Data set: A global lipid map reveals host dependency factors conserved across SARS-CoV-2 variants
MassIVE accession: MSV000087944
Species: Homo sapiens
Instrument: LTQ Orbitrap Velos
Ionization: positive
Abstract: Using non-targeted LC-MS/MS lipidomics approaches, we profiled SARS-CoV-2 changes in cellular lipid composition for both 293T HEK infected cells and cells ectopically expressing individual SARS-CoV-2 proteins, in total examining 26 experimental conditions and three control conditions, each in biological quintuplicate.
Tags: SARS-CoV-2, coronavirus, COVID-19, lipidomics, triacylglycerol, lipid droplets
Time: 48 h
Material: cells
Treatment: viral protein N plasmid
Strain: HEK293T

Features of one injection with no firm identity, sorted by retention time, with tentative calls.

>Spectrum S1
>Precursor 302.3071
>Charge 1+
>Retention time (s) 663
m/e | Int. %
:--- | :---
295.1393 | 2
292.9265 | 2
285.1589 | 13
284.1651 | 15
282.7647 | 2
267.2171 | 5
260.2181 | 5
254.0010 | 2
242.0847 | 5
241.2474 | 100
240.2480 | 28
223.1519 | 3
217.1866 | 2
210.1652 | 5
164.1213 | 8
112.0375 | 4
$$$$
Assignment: Ion formula probably C18H40NO2+. Some main peaks are unassigned, so the spectrum may be mixed.

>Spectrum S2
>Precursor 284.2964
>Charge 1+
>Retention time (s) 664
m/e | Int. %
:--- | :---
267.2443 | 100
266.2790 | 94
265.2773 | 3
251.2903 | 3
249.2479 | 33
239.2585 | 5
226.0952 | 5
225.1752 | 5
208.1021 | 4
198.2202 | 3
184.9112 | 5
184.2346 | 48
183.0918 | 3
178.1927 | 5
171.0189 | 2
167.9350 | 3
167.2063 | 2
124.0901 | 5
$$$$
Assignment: Ion formula probably C18H38NO+. Some main peaks are unassigned, so the spectrum may be mixed.

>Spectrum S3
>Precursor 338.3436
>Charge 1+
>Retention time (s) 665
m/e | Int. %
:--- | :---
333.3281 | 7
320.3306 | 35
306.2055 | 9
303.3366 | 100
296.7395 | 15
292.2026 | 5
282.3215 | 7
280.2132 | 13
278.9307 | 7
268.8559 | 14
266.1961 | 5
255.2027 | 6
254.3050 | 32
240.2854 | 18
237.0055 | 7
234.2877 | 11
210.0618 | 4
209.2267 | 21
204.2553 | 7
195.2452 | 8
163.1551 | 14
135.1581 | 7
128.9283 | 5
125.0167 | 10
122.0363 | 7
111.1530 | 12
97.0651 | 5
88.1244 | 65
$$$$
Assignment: Ion formula probably C22H44NO+. A better scan would help confirm this. Some main peaks are unassigned, so the spectrum may be mixed.

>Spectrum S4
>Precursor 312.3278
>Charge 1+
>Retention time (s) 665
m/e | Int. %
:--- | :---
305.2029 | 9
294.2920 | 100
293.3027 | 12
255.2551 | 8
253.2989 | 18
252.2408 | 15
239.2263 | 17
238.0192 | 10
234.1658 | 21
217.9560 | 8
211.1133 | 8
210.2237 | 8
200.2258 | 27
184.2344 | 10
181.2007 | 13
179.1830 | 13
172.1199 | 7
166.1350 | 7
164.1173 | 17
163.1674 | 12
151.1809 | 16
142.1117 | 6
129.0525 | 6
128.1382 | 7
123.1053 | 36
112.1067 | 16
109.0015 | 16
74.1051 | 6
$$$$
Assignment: Ion formula probably C20H42NO+. Some main peaks are unassigned, so the spectrum may be mixed.

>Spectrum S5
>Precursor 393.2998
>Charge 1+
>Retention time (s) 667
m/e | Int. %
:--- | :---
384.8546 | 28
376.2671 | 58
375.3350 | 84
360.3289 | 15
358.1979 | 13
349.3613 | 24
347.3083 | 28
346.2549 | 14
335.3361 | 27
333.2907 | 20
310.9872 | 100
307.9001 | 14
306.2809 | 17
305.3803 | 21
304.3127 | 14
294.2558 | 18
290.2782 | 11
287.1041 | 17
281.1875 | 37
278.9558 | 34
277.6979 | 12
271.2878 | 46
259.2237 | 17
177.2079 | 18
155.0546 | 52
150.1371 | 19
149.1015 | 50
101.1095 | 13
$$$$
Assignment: Ion formula C22H42NaO4+; adduct and structure open. Another ion of the same compound would help confirm this. Some main peaks are unassigned, so the spectrum may be mixed.

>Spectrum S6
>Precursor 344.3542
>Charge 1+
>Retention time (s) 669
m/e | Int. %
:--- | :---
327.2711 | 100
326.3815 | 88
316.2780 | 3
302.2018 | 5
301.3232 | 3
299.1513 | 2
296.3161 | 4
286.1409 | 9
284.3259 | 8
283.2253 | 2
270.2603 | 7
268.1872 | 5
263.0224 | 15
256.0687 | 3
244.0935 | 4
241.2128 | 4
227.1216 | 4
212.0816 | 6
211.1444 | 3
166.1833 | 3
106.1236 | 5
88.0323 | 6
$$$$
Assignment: Ion formula probably C21H46NO2+. Some main peaks are unassigned, so the spectrum may be mixed.

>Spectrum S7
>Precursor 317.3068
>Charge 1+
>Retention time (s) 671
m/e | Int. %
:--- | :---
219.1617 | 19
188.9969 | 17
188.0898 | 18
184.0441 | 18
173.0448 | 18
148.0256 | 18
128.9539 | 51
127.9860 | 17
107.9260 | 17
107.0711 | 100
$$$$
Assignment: Ion formula probably C19H41O3+. A better scan would help confirm this.

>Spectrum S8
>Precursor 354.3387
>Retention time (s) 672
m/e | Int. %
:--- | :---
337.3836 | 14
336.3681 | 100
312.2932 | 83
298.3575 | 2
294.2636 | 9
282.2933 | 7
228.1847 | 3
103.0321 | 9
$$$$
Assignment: Ion formula probably C22H44NO2+. Some main peaks are unassigned, so the spectrum may be mixed.

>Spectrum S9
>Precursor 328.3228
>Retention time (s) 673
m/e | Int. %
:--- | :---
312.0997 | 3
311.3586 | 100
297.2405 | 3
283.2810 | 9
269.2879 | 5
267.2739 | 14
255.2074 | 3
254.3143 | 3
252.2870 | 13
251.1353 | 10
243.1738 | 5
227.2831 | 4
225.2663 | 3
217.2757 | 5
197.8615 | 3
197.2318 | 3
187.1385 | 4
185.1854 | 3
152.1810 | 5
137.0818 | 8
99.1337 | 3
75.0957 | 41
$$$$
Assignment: Ion formula probably C20H42NO2+. Some main peaks are unassigned, so the spectrum may be mixed.

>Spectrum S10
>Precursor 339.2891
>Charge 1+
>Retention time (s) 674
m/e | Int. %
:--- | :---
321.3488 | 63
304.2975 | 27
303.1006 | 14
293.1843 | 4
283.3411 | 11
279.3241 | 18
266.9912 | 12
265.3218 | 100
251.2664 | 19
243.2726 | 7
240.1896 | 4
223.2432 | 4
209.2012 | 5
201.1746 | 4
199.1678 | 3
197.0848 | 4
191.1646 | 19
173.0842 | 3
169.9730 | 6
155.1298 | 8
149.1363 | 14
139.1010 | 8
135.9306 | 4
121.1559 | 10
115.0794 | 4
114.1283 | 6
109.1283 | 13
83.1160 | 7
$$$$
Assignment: Fragments with one fitting formula: 155.1298 C7H15N4+, 114.1283 C7H16N+.

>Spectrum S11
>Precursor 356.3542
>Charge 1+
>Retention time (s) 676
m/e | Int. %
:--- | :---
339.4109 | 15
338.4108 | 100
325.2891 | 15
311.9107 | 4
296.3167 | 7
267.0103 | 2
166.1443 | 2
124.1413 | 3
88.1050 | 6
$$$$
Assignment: Ion formula C22H46NO2+; adduct and structure open. Some main peaks are unassigned, so the spectrum may be mixed.

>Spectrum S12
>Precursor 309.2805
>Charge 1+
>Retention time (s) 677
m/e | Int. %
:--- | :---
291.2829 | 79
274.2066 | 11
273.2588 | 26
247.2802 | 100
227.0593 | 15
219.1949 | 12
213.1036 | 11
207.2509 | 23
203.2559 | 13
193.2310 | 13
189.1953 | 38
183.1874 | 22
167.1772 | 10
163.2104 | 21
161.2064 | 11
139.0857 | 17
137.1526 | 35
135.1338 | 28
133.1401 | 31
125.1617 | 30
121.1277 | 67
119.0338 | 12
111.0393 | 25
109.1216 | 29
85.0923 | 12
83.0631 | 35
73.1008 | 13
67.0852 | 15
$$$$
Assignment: Ion formula probably C20H37O2+. Some main peaks are unassigned, so the spectrum may be mixed.

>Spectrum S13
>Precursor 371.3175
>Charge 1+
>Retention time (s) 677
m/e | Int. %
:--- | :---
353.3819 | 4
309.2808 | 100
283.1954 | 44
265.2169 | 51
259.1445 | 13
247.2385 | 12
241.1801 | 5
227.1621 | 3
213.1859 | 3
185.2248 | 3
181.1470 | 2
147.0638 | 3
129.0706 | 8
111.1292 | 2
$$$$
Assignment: Ion formula C22H43O4+; adduct and structure open. A better scan would help confirm this. Some main peaks are unassigned, so the spectrum may be mixed.

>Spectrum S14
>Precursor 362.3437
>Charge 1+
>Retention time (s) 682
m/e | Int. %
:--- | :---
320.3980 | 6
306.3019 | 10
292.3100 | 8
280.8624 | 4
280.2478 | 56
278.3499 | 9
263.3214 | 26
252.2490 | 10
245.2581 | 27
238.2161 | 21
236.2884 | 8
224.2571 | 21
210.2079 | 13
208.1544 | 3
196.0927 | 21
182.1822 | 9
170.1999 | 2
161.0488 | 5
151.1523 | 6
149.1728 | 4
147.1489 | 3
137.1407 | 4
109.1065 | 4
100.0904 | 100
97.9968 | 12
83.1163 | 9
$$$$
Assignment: Ion formula probably C24H44NO+. A better scan would help confirm this. Some main peaks are unassigned, so the spectrum may be mixed.

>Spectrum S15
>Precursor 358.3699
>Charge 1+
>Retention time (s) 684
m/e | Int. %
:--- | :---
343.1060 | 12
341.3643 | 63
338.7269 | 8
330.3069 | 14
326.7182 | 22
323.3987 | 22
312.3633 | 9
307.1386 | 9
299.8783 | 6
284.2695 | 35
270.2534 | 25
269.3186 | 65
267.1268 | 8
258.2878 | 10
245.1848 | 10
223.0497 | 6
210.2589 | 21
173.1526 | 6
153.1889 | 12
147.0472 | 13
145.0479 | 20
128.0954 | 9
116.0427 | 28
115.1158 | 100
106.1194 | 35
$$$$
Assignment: Ion formula probably C22H48NO2+.

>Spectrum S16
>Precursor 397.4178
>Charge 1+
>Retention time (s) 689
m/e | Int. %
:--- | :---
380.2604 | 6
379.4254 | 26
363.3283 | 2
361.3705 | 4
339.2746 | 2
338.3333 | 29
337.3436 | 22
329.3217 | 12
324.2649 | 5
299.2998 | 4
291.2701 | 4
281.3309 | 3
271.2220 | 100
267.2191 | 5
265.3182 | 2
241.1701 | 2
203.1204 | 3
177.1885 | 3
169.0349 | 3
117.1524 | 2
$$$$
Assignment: Ion formula probably C25H53N2O+. A better scan would help confirm this. Some main peaks are unassigned, so the spectrum may be mixed.

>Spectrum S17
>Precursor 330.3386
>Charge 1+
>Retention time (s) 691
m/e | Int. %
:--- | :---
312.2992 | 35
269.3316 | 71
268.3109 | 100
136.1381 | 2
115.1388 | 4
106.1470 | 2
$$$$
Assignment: Ion formula C20H44NO2+; adduct and structure open. A better scan would help confirm this.

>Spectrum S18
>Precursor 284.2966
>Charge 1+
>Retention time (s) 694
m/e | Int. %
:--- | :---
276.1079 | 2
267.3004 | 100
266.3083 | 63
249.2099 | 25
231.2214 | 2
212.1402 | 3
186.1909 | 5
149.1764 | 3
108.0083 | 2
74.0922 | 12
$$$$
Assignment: Ion formula probably C18H38NO+. Some main peaks are unassigned, so the spectrum may be mixed.

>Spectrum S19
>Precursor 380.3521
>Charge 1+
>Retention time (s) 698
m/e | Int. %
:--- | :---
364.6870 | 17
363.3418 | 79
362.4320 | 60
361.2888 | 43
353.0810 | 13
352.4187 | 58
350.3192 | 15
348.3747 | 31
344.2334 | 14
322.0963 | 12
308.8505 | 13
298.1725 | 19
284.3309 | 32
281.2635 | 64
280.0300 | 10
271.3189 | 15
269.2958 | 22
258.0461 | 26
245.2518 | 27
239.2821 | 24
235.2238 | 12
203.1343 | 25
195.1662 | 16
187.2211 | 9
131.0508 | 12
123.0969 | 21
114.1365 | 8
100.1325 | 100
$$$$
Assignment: Ion formula C22H47NNaO2+; adduct and structure open. Another ion of the same compound would help confirm this. Some main peaks are unassigned, so the spectrum may be mixed.
